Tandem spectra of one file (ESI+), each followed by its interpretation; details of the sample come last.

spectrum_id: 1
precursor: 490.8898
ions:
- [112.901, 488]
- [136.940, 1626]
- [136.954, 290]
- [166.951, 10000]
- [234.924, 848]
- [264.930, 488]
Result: Reads as inorganic or metal-containing ion. RT = 239 s

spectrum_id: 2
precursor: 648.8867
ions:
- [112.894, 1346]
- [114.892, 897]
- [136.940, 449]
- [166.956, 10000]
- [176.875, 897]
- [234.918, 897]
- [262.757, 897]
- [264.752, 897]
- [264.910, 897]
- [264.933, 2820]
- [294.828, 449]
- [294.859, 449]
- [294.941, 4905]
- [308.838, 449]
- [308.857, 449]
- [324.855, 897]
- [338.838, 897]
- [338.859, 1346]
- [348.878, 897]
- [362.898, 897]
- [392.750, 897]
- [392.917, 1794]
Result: Reads as inorganic or metal-containing ion. RT = 238 s

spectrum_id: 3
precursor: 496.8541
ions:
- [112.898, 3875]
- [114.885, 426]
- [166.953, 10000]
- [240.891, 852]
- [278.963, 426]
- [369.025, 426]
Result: Reads as inorganic or metal-containing ion. RT = 238 s

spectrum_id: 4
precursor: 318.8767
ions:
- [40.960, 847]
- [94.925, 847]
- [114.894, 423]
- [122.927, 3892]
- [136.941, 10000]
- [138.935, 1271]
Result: Reads as inorganic or metal-containing ion. RT = 240 s

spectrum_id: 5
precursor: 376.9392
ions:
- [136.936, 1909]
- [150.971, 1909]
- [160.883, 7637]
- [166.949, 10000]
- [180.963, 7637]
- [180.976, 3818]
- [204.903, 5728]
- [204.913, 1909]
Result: Reads as inorganic or metal-containing ion. RT = 238 s

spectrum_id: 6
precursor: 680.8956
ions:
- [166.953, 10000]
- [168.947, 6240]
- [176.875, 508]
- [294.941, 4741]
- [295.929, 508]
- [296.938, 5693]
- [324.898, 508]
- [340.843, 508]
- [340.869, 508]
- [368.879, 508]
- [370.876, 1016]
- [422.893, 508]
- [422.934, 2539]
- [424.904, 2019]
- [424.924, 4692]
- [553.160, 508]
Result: Reads as inorganic or metal-containing ion. RT = 237 s

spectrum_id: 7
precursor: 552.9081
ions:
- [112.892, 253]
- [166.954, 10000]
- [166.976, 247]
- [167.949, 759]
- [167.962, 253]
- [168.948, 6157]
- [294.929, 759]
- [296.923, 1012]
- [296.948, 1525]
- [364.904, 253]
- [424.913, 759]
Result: Reads as inorganic or metal-containing ion. RT = 237 s

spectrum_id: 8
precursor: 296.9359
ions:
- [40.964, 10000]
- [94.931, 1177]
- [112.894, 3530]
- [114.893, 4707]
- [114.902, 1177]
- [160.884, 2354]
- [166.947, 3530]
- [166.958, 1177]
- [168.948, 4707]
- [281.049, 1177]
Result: Reads as inorganic or metal-containing ion. RT = 238 s

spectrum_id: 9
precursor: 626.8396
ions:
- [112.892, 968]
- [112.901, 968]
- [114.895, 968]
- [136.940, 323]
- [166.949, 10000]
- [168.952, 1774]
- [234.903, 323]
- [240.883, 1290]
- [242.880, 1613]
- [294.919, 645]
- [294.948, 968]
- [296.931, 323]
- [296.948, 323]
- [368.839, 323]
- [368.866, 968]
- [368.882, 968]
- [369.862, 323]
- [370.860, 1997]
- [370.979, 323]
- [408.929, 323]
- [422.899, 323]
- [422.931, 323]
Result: Reads as inorganic or metal-containing ion. RT = 237 s

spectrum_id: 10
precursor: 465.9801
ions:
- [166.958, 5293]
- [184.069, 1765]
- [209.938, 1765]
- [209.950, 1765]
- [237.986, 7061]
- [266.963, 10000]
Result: Reads as inorganic or metal-containing ion. RT = 235 s

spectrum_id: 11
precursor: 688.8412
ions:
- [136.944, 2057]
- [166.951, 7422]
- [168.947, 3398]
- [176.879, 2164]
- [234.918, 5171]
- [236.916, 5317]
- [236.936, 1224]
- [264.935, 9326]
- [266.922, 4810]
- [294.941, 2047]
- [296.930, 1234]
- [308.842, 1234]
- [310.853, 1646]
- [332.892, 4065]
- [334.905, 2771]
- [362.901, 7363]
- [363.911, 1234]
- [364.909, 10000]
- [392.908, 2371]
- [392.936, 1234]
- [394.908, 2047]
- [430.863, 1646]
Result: Reads as inorganic or metal-containing ion. RT = 240 s

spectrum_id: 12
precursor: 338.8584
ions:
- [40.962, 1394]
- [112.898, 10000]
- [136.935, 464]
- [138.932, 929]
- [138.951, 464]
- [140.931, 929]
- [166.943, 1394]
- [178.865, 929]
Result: Reads as inorganic or metal-containing ion. RT = 240 s

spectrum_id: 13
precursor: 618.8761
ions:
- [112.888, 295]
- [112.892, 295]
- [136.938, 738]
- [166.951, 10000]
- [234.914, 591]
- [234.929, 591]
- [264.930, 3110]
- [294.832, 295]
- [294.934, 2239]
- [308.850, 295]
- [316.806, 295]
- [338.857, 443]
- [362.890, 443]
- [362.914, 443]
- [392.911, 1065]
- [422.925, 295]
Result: Reads as inorganic or metal-containing ion. RT = 238 s

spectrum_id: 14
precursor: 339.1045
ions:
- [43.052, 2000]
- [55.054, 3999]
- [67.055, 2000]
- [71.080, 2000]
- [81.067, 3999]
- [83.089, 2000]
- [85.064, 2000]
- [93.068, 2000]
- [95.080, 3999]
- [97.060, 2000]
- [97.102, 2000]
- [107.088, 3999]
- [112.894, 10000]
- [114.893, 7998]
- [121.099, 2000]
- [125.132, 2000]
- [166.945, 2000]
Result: By mass alone: 125.132 C9H17+, 97.102 C7H13+, 67.055 C5H7+, 55.054 C4H7+. The spectrum may be mixed. RT = 236 s

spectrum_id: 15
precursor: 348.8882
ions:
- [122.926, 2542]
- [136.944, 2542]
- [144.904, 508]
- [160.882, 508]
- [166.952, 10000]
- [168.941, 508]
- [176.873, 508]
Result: Reads as inorganic or metal-containing ion. RT = 239 s

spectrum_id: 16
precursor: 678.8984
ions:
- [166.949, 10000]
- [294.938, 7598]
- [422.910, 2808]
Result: Reads as inorganic or metal-containing ion. RT = 237 s

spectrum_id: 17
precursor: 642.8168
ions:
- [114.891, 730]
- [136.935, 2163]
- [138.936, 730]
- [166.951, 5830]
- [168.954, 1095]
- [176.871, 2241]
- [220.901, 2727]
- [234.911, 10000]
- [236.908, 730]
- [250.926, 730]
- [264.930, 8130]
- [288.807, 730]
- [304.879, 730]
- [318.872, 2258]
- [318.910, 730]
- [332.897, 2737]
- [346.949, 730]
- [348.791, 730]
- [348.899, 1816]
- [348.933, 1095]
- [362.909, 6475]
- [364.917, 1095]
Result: Reads as inorganic or metal-containing ion. RT = 240 s

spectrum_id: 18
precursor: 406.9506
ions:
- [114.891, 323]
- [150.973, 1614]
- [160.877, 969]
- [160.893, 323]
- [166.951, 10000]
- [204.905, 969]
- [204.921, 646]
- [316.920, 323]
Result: Reads as inorganic or metal-containing ion. RT = 236 s

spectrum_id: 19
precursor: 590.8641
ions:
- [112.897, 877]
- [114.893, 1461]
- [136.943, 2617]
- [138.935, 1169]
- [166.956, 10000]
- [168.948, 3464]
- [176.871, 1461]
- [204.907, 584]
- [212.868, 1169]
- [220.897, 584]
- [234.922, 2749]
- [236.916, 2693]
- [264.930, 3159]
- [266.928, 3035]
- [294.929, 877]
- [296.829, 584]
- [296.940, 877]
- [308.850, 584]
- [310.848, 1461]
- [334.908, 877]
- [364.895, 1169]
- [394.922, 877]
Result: Reads as inorganic or metal-containing ion. RT = 239 s

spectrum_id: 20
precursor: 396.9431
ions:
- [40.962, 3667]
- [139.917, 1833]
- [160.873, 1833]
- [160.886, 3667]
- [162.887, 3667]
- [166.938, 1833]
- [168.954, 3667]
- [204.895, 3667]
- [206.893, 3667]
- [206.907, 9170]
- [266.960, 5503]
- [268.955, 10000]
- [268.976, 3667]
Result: Reads as inorganic or metal-containing ion. RT = 236 s

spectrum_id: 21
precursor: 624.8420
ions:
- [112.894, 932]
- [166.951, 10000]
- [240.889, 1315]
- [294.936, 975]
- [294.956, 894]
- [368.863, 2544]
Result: Reads as inorganic or metal-containing ion. RT = 237 s

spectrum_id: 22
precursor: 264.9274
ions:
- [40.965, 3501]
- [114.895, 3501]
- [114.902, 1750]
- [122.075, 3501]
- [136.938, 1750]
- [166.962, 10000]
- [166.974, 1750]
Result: Reads as inorganic or metal-containing ion. RT = 238 s

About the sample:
Organism: Homo sapiens
MS platform: ABI Sciex 6600 TripleTOF
Strain: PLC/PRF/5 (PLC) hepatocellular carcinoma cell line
Material: Cultured cells
Genotype: circLARP2 knockout
This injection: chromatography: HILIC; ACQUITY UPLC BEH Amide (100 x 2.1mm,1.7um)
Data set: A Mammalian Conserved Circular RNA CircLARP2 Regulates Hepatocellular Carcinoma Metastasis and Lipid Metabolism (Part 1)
